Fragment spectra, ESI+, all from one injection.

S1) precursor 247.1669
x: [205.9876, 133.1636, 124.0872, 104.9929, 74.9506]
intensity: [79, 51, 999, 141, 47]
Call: Possibly a dimer of the ion at 124.0872. The spectrum may be mixed. Elutes at 4.8 min.

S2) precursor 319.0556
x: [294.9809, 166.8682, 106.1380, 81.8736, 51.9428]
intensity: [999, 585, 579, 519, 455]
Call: Reads as inorganic or metal-containing ion. The spectrum may be mixed. Elutes at 4.8 min.

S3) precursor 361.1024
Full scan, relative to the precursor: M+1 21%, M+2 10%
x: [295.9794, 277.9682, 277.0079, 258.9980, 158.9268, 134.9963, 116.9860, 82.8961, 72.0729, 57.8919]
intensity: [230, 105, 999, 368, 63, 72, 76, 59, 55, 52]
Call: Formula candidates: C13H26KN2O3S2+, score 0.11. Elutes at 4.8 min.

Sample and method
Species: Homo sapiens
Mass spectrometer: Thermo Scientific Q Exactive Orbitrap
This injection: method: lipidomics positive mode; material: cerebrospinal fluid; clinical group: secondary progressive multiple sclerosis; time: run-in start (before transplantation); treatment: intracerebroventricular transplantation of allogeneic neural stem cells; time group: START
Project: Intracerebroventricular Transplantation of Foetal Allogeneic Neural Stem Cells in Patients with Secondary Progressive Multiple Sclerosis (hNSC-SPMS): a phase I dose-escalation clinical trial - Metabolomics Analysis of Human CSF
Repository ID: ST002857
